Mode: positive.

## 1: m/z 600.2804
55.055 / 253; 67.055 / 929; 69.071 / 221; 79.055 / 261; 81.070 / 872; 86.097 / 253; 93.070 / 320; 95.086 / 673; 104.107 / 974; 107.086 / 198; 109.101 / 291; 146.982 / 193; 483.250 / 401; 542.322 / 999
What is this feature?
Small ions: 109.101 C8H13+, 107.086 C8H11+, 104.107 C5H14NO+, 95.086 C7H11+, 93.070 C7H9+, 86.097 C5H12N+, 81.070 C6H9+, 79.055 C6H7+, 69.071 C5H9+, 67.055 C5H7+, 55.055 C4H7+. Commonly read as 104.107 (choline), 86.097 (leucine or isoleucine immonium), though other structures fit. Observed at 551 s. Energy setting: 40.

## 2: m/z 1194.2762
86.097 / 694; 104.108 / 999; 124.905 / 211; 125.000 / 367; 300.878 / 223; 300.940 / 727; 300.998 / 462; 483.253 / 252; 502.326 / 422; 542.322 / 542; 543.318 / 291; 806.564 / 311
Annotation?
Small ions: 104.108 C5H14NO+, 86.097 C5H12N+. Commonly read as 104.108 (choline), 86.097 (leucine or isoleucine immonium), though other structures fit. Observed at 553 s. Energy setting: 40.

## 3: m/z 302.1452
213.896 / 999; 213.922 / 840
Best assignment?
Ion formula probably C16H22NaO4+. The selected precursor is its M+1 isotope peak. The spectrum may be mixed. Observed at 558 s. Energy setting: 40.

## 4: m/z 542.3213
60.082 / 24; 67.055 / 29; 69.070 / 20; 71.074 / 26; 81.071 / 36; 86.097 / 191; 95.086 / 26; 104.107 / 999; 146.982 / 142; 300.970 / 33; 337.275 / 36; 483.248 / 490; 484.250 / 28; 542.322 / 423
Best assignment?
Likely formula C26H50NO7P ([M+Na]+, ion C26H50NNaO7P+). Likely class: Glycerophospholipids. Observed at 559 s. Energy setting: 40.
Peaks: 86.097 C5H12N+; 104.107 C5H14NO+; 146.982 C2H5NaO4P+; 483.248 C23H41NaO7P+ (loss of C3H9N); 542.322 precursor

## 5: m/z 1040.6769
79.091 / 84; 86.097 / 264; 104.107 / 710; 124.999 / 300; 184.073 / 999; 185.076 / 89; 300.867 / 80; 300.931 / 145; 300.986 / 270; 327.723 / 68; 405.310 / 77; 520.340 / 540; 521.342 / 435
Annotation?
Ion formula probably C52H101N2O14P2+. The selected precursor is its M+1 isotope peak. Observed at 559 s. Energy setting: 40.

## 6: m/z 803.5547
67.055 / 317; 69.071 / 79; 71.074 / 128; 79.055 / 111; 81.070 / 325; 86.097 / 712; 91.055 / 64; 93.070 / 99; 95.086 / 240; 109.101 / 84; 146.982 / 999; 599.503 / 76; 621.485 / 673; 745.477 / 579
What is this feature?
Small ions: 109.101 C8H13+, 95.086 C7H11+, 93.070 C7H9+, 91.055 C7H7+, 86.097 C5H12N+, 81.070 C6H9+, 79.055 C6H7+, 69.071 C5H9+, 67.055 C5H7+. Commonly read as 86.097 (leucine or isoleucine immonium), though other structures fit. Observed at 560 s. Energy setting: 40.

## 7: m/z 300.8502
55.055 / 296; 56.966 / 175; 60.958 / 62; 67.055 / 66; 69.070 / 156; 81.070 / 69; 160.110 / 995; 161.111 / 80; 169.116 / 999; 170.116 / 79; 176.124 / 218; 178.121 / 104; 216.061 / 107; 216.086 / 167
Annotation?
Small ions: 81.070 C6H9+, 69.070 C5H9+, 67.055 C5H7+, 55.055 C4H7+. The spectrum may be mixed. Observed at 561 s. Energy setting: 40.

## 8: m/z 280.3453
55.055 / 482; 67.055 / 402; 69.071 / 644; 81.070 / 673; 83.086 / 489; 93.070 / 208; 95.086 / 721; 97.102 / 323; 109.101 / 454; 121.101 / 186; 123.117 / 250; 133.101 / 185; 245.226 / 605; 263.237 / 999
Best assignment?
Small ions: 69.071 C5H9+, 67.055 C5H7+, 55.055 C4H7+. The spectrum may be mixed. Observed at 563 s. Energy setting: 40.

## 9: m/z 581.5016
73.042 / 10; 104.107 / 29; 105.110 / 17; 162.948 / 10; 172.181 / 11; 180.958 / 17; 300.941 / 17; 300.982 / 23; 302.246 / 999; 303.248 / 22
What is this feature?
Ion formula probably C36H66N2NaO2+. Observed at 564 s. Energy setting: 40.
Peaks: 302.246 C18H33NNaO+

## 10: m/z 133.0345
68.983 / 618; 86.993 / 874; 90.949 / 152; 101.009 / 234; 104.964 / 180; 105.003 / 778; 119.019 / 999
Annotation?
Likely magnesium adduct ion: MgC3H9O4+. Observed at 569 s. Energy setting: 40.

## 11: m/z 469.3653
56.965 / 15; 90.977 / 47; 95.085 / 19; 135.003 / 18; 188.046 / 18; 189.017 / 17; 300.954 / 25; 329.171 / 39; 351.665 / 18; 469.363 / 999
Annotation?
Ion formula C29H50NaO3+; adduct and structure open. Another ion of the same compound would help confirm this. The spectrum may be mixed. Observed at 569 s. Energy setting: 40.

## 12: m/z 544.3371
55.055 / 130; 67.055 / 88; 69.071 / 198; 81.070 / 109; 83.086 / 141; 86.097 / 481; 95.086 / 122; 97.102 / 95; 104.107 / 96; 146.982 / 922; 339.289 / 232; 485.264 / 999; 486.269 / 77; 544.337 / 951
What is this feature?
Likely the lipid LPC 18:1 (C26H52NO7P, [M+Na]+). Observed at 572 s. Energy setting: 40.
Peaks: 55.055 C4H7+; 67.055 C5H7+; 69.071 C5H9+; 81.070 C6H9+; 83.086 C6H11+; 86.097 C5H12N+; 95.086 C7H11+; 97.102 C7H13+; 104.107 C5H14NO+; 146.982 C2H5NaO4P+; 485.264 C23H43NaO7P+ (loss of C3H9N); 544.337 precursor

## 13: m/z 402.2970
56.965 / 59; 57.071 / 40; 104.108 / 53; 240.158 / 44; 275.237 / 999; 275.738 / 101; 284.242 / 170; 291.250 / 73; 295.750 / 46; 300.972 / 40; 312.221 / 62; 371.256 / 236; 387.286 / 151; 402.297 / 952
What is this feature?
Likely formula C23H41NO3 ([M+Na]+, ion C23H41NNaO3+). Likely class: Carboxylic acids and derivatives. Another ion of the same compound would help confirm this. The spectrum may be mixed. Observed at 577 s. Energy setting: 40.
Peaks: 104.108 C5H14NO+; 240.158 C11H23NNaO3+; 275.237 C19H31O+; 371.256 C22H36NaO3+ (loss of CH5N); 402.297 precursor

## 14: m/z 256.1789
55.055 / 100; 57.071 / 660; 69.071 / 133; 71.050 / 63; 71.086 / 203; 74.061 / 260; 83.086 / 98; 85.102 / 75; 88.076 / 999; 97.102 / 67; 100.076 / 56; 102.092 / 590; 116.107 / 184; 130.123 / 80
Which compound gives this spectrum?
Small ions: 97.102 C7H13+, 85.102 C6H13+, 83.086 C6H11+, 71.086 C5H11+, 69.071 C5H9+, 57.071 C4H9+, 55.055 C4H7+. The spectrum may be mixed. Observed at 577 s. Energy setting: 40.

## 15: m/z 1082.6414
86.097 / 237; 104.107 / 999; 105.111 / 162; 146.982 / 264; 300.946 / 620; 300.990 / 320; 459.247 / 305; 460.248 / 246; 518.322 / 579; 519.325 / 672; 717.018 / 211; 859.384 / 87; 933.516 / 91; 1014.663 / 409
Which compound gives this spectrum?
Small ions: 104.107 C5H14NO+, 86.097 C5H12N+. Commonly read as 104.107 (choline), 86.097 (leucine or isoleucine immonium), though other structures fit. Observed at 577 s. Energy setting: 40.

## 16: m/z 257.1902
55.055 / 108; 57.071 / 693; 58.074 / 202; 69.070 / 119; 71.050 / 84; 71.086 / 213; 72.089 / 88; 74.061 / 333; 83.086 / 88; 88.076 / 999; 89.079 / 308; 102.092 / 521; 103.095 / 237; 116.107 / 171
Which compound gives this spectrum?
Small ions: 83.086 C6H11+, 71.086 C5H11+, 71.050 C4H7O+, 69.070 C5H9+, 57.071 C4H9+, 55.055 C4H7+. The spectrum may be mixed. Observed at 578 s. Energy setting: 40.

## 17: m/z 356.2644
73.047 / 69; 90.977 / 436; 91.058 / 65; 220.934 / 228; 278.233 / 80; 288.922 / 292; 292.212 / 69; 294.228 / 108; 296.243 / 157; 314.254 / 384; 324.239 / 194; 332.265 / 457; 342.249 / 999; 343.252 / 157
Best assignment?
Losses from the precursor: CH4O to 324.239, C2H2O to 314.254, C2H4O2 to 296.243. Observed at 579 s. Energy setting: 40.

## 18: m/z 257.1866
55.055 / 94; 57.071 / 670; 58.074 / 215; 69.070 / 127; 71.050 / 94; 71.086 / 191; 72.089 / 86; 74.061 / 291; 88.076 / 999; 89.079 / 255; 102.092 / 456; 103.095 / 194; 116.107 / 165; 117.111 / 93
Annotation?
Tentative formulas, best first: C13H25N2O3+ 0.63. Top candidate: [M+H]+ of C13H24N2O3. If C13H25N2O3+: main product ions: 116.107 C6H14NO+, 102.092 C5H12NO+, 88.076 C4H10NO+, 74.061 C3H8NO+, 71.086 C5H11+, 71.050 C4H7O+, 69.070 C5H9+, 57.071 C4H9+, 55.055 C4H7+. Observed at 579 s. Energy setting: 40.

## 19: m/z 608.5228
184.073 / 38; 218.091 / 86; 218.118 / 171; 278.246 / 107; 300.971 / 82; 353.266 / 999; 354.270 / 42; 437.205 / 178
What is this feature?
Tentative formulas, best first: C35H71NNaO5+ 0.10. Observed at 580 s. Energy setting: 40.

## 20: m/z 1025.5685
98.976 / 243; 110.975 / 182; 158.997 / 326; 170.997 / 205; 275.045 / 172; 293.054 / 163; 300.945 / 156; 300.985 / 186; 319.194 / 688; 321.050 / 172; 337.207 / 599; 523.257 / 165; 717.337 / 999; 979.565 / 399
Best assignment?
Losses from the precursor: CH2O2 to 979.565. Observed at 582 s. Energy setting: 40.

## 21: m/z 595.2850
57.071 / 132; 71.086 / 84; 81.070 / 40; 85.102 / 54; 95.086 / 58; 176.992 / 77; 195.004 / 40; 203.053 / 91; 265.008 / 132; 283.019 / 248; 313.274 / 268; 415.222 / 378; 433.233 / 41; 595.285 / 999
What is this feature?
Likely the lipid LPI 16:0 (C25H49O12P, [M+Na]+). Observed at 585 s. Energy setting: 40.
Peaks: 57.071 C4H9+; 71.086 C5H11+; 81.070 C6H9+; 85.102 C6H13+; 95.086 C7H11+; 176.992 C3H7NaO5P+; 195.004 C3H9NaO6P+; 203.053 C6H12NaO6+; 265.008 C6H11NaO8P+; 283.019 C6H13NaO9P+; 313.274 C19H37O3+; 415.222 C19H37NaO6P+; 433.233 C19H39NaO7P+; 595.285 precursor

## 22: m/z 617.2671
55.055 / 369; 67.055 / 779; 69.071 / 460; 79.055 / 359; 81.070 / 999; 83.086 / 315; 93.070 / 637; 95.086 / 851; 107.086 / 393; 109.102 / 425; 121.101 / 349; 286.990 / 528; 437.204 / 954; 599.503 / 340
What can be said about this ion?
Losses from the precursor: C6H12O6 to 437.204. Small ions: 121.101 C9H13+, 109.102 C8H13+, 107.086 C8H11+, 95.086 C7H11+, 93.070 C7H9+, 83.086 C6H11+, 81.070 C6H9+, 79.055 C6H7+, 69.071 C5H9+, 67.055 C5H7+, 55.055 C4H7+. Tentative formulas, best first: C29H42N2NaO11+ 0.17. The spectrum may be mixed. Observed at 586 s. Energy setting: 40.

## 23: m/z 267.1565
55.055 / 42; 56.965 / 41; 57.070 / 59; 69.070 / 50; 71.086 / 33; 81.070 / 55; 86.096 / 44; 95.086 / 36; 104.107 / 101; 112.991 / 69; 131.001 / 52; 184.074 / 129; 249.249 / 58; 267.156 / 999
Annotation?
Small ions: 104.107 C5H14NO+, 95.086 C7H11+, 86.096 C5H12N+, 81.070 C6H9+, 71.086 C5H11+, 69.070 C5H9+, 57.070 C4H9+, 55.055 C4H7+. Commonly read as 104.107 (choline), though other structures fit. Observed at 586 s. Energy setting: 40.

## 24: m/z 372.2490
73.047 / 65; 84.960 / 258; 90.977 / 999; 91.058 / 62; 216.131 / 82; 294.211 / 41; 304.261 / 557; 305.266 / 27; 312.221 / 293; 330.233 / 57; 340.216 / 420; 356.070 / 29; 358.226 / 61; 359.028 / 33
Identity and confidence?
Ion formula probably C18H34N3O5+. This spectrum alone may not be enough to confirm it. Some main peaks are unassigned, so the spectrum may be mixed. Observed at 586 s. Energy setting: 40.

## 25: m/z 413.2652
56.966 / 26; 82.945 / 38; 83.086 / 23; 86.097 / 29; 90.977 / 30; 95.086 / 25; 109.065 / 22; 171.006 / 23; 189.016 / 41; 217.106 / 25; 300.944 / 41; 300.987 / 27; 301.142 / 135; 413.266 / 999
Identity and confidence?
Small ions: 109.065 C7H9O+, 95.086 C7H11+, 86.097 C5H12N+, 83.086 C6H11+. Commonly read as 86.097 (leucine or isoleucine immonium), though other structures fit. The spectrum may be mixed. Observed at 587 s. Energy setting: 40.

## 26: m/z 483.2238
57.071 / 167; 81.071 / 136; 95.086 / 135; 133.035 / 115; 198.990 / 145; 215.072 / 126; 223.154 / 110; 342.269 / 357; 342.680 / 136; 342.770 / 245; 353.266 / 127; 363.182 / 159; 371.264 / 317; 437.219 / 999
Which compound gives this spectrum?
Losses from the precursor: CH2O2 to 437.219. Small ions: 95.086 C7H11+, 81.071 C6H9+, 57.071 C4H9+. Observed at 587 s. Energy setting: 40.

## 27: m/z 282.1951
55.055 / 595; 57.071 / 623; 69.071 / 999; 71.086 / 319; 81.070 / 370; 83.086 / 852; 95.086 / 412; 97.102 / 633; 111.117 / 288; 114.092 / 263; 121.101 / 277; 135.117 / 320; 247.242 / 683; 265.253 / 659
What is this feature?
Likely multiply charged ion. Another ion of the same compound would help confirm this. The spectrum may be mixed. Observed at 589 s. Energy setting: 40.

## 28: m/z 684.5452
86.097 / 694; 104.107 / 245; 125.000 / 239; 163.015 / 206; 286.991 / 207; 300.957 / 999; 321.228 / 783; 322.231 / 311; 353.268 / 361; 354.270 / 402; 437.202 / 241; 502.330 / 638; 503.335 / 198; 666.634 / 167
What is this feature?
Small ions: 104.107 C5H14NO+, 86.097 C5H12N+. Commonly read as 104.107 (choline), 86.097 (leucine or isoleucine immonium), though other structures fit. Observed at 591 s. Energy setting: 40.

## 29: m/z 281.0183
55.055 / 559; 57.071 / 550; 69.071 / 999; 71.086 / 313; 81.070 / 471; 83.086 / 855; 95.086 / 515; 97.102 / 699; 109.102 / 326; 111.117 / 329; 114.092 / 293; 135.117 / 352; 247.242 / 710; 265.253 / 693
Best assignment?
Small ions: 71.086 C5H11+, 69.071 C5H9+, 57.071 C4H9+, 55.055 C4H7+. Observed at 592 s. Energy setting: 40.

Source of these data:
Species: Triticum aestivum
Acquired on: Thermo Q Exactive HF-X Orbitrap
Run details: material: grain; extract: 80% methanol; method: positive polarity, C18; strain: Zhengmai 7698; chromatography: Reversed phase; Thermo Hypersil GOLD C18 (100 x 2.1mm, 1.9um); cultivar: ZM7698
Study: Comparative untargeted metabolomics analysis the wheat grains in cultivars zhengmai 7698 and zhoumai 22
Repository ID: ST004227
